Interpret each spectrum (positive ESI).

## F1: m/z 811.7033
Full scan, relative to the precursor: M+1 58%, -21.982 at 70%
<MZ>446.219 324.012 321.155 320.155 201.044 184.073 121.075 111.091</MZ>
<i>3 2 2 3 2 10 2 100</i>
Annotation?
Tentatively the lipid SM 43:1;O2 (C48H97N2O6P, [M+H-H2O]+). Retention 14.5 min.
Assigned peaks: 184.073 = C5H15NO4P+; 111.091 = C6H11N2+

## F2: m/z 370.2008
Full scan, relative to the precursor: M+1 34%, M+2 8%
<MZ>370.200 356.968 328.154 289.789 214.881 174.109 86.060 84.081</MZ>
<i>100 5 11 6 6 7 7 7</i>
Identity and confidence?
Tentative composition C22H28NO4+. Retention 14.5 min.
Assigned peaks: 370.200 = precursor; 328.154 = C19H22NO4+; 86.060 = C4H8NO+; 84.081 = C5H10N+

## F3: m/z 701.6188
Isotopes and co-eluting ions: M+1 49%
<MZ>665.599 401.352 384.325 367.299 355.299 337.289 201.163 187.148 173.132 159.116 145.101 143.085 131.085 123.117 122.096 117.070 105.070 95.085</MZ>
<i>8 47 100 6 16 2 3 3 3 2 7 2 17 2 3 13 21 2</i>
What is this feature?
[M+H]+ of C44H80N2O4; a weak lead is CCCCCCC(O)CCCCCCCCCCC(=O)NCc1cccc(CNC(=O)CCCCCCCCCCC(O)CCCCCC)c1 or something close to it. Likely class: Fatty Acyls. Retention 14.5 min.
Possible structures for C44H80N2O4 [M+H]+ (probability): CCCCCCC(O)CCCCCCCCCCC(=O)NCc1cccc(CNC(=O)CCCCCCCCCCC(O)CCCCCC)c1: 0.54; not listed: 0.46
Assigned peaks: 665.599 = C44H77N2O2+; 401.352 = C26H45N2O+; 384.325 = C26H42NO+; 367.299 = C26H39O+; 355.299 = C25H39O+; 145.101 = C11H13+; 131.085 = C10H11+; 117.070 = C9H9+; 105.070 = C8H9+

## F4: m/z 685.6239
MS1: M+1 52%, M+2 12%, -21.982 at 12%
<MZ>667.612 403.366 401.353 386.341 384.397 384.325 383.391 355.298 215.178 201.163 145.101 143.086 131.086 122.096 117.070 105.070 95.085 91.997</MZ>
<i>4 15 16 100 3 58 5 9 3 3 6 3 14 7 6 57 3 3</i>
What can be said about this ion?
Tentative composition C44H81N2O3+. Retention 14.5 min.
Possible structures for C44H80N2O3 [M+H]+ (probability): CCCCCCCCCCCCCCCCCC(=O)NCc1cccc(CNC(=O)CCCCCCCCCCC(O)CCCCCC)c1: 0.15; CCCCCCCCCCCCCCCCCC(=O)NCc1ccc(CNC(=O)CCCCCCCCCCC(O)CCCCCC)cc1 (in silico): 0.04; not listed: 0.81
Assigned peaks: 403.366 = C26H47N2O+; 401.353 = C26H45N2O+; 386.341 = C26H44NO+; 384.325 = C26H42NO+; 355.298 = C25H39O+; 145.101 = C11H13+; 131.086 = C10H11+; 122.096 = C8H12N+; 117.070 = C9H9+; 105.070 = C8H9+

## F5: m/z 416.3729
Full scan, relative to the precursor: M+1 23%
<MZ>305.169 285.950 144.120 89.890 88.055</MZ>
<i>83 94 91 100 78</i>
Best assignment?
Tentative composition C24H50NO4+. Some main peaks are unassigned, so the spectrum may be mixed. Retention 14.5 min.

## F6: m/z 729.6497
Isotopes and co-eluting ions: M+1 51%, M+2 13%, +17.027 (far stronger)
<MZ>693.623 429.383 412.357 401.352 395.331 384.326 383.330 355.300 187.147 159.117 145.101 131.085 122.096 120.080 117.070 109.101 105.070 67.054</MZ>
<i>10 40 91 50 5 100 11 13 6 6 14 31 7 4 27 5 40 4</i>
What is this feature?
Candidate ion formulas, none certain: C46H85N2O4+ 0.71. Assuming C46H85N2O4+: main product ions: 429.383 C28H49N2O+, 412.357 C28H46NO+, 401.352 C26H45N2O+, 395.331 C28H43O+, 384.326 C26H42NO+, 383.330 C27H43O+, 355.300 C25H39O+, 187.147 C14H19+, 159.117 C12H15+, 145.101 C11H13+, 131.085 C10H11+, 122.096 C8H12N+, 117.070 C9H9+, 109.101 C8H13+, 105.070 C8H9+. Retention 14.5 min.

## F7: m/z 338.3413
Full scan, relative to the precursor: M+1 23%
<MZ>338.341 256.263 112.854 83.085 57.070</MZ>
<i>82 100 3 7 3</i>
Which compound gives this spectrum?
[M+H]+ of C22H43NO; a weak lead is N-cyclohexylhexadecanamide, CCCCCCCCCCCCCCCC(=O)NC1CCCCC1 or something close to it. Retention 14.5 min.
Possible structures for C22H43NO [M+H]+ (probability): N-cyclohexylhexadecanamide, CCCCCCCCCCCCCCCC(=O)NC1CCCCC1: 0.69; not listed: 0.31
Assigned peaks: 338.341 = precursor; 256.263 = C16H34NO+; 83.085 = C6H11+

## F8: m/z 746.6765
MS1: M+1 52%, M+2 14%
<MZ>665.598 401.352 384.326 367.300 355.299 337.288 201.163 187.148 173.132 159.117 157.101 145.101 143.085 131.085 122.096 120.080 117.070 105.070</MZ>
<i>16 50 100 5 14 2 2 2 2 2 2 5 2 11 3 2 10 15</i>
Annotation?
Candidate ion formulas, none certain: C46H88N3O4+ 0.43. Low-mass fragments fit 145.101 C11H13+, 131.085 C10H11+, 117.070 C9H9+, 105.070 C8H9+. Retention 14.5 min.

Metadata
Organism: Homo sapiens
Instrument: Thermo Q Exactive Orbitrap
Preparation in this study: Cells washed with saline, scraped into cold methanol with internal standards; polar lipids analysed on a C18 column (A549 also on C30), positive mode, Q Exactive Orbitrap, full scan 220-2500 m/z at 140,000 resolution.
Time: 24 hours
Method: reversed phase C30, positive mode
Strain: A549
Material: lung cancer cells
Genotype: wild type
Treatment: 13C3 serine tracer
Data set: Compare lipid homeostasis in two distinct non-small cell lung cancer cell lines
